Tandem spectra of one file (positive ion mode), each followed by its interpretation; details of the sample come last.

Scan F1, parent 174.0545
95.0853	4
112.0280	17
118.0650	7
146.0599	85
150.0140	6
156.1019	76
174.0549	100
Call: Tentative composition C10H8NO2+. tR 175 s.

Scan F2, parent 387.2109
111.0552	11	C5H7N2O+
157.0608	36	C6H9N2O3+
341.2069	6	C17H29N2O5+ (CH2O2 lost)
369.2008	2	C18H29N2O6+ (H2O lost)
387.2120	100	precursor
Call: Tentative composition C18H31N2O7+. Estimated probability 0.60. tR 176 s.

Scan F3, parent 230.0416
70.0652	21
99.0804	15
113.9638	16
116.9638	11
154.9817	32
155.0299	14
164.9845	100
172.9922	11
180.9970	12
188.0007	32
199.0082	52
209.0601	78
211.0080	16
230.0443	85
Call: Low-mass fragments fit 70.0652 C4H8N+. Commonly read as 70.0652 (proline immonium), though other structures fit. tR 176 s.

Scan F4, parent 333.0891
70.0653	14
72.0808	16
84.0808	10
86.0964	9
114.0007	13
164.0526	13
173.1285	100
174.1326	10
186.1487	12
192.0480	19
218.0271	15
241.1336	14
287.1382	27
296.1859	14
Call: Tentative composition C16H17N2O4S+. This scan alone may not settle the call. tR 177 s.

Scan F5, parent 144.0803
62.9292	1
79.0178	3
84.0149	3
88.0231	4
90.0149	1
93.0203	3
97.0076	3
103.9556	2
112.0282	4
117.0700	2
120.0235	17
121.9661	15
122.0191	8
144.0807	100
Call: Tentative composition C10H10N+. Another ion of the same compound would help confirm this. tR 177 s.

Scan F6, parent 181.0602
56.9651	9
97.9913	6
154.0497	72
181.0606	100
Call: Losses from the precursor: HCN to 154.0497. Low-mass fragments fit 154.0497 C7H8NO3+. Ranked ion formulas (unconfirmed): C8H9N2O3+, score 0.89. If right, neutral C8H8N2O3, [M+H]+. tR 178 s.

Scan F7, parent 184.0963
60.9577	5
72.9370	4
113.9638	16
131.9737	6
138.0912	26	C8H12NO+ (CH2O2 lost)
141.9588	5
166.0862	100	C9H12NO2+ (H2O lost)
184.0968	7	precursor
Call: C9H14NO3+; most likely C9H13NO3 as [M+H]+. No structure assigned. Estimated probability 0.84. tR 178 s.

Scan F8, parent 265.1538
55.0545	6	C4H7+
72.0808	100	C4H10N+ (C10H11NO3 lost)
120.0807	12	C8H10N+ (C6H11NO3 lost)
166.0864	15	C9H12NO2+ (C5H9NO lost)
Call: Likely Valylphenylalanine, CC(C)C(N)C(=O)NC(Cc1ccccc1)C(=O)O or a close isomer (C14H20N2O3, [M+H]+). Estimated probability 0.77. tR 178 s.
Possible structures for C14H20N2O3 [M+H]+ (probability): Valylphenylalanine, CC(C)C(N)C(=O)NC(Cc1ccccc1)C(=O)O 77%; none of these 23%

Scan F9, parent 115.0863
56.0498	3	C3H6N+ (C2H5NO lost)
58.0654	21	C3H8N+ (C2H3NO lost)
87.0917	14	C4H11N2+ (CO lost)
115.0865	100	precursor
Call: Tentatively 1,3-Dimethyl-2-imidazolidinone, CN1CCN(C)C1=O (C5H10N2O, [M+H]+). Estimated probability 0.68. tR 179 s.
Possible structures for C5H10N2O [M+H]+ (probability): 1,3-Dimethyl-2-imidazolidinone, CN1CCN(C)C1=O 68%; 1-methylpiperazin-2-one, CN1CCNCC1=O 7%; none of these 25%

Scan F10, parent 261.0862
74.0236	7	C2H4NO2+ (C11H9NO2 lost)
145.0760	25	C9H9N2+ (C4H4O4 lost)
149.0121	4
170.0600	43	C11H8NO+ (C2H5NO3 lost)
188.0705	100	C11H10NO2+ (C2H3NO2 lost)
Call: Likely O=C(O)C1Cc2c([nH]c3ccccc23)C(C(=O)O)N1 (C13H12N2O4, [M+H]+). Estimated probability 0.73. tR 180 s.
Possible structures for C13H12N2O4 [M+H]+ (probability): O=C(O)C1Cc2c([nH]c3ccccc23)C(C(=O)O)N1 73%; none of these 27%

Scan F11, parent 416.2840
84.0809	4
86.0964	6
89.0597	100	C4H9O2+
133.0858	73	C6H13O3+
177.1117	14	C8H17O4+
Call: C18H42NO9+; most likely C18H38O9 as [M+NH4]+. No structure assigned. Estimated probability 0.81. tR 181 s.
Possible structures for C18H38O9 [M+NH4]+ (probability): 3,6,9,12,15,18,21,24-octaoxahexacosan-1-ol, CCOCCOCCOCCOCCOCCOCCOCCOCCO 41%; none of these 59%

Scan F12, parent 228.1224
85.0648	7	C5H9O+ (C6H9NO3 lost)
98.0600	22	C5H8NO+ (C6H10O3 lost)
113.9637	6
154.1225	7	C9H16NO+ (C2H2O3 lost)
164.9844	7
167.1067	10	C10H15O2+ (CH3NO2 lost)
182.1175	100	C10H16NO2+ (CH2O2 lost)
228.1236	8	precursor
Call: C11H18NO4+; most likely C11H17NO4 as [M+H]+. No structure assigned. Estimated probability 0.86. tR 183 s.

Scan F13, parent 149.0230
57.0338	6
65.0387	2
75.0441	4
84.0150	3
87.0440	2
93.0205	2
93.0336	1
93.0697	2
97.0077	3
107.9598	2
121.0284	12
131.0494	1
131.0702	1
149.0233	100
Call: Tentative composition C8H5O3+. tR 184 s.

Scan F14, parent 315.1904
70.0652	3	C4H8N+
84.0809	3	C5H10N+
86.0966	2	C5H12N+
111.0552	16	C5H7N2O+
114.0373	17
123.0439	3	C7H7O2+ (C8H20N2O3 lost)
157.0608	46	C6H9N2O3+ (C9H18O2 lost)
178.0353	5
212.1646	4	C12H22NO2+ (C3H5NO3 lost)
269.1856	8	C14H25N2O3+ (CH2O2 lost)
315.1913	100	precursor
Call: Tentative composition C15H27N2O5+. Another ion of the same compound would help confirm this. Estimated probability 0.67. tR 184 s.

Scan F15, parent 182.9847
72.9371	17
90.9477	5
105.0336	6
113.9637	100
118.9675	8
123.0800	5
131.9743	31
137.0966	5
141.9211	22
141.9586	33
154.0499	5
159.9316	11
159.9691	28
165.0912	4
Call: Reads as inorganic or metal-containing ion. Estimated probability 0.80. tR 187 s.

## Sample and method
Source: Gorilla gorilla
Mass spectrometer: Q Exactive
Preparation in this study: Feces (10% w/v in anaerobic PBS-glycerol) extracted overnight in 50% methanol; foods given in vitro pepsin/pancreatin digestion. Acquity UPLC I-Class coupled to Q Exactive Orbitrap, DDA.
This injection: extract: 50% methanol; method: LC-MS/MS, Q Exactive, DDA; material: feces
Data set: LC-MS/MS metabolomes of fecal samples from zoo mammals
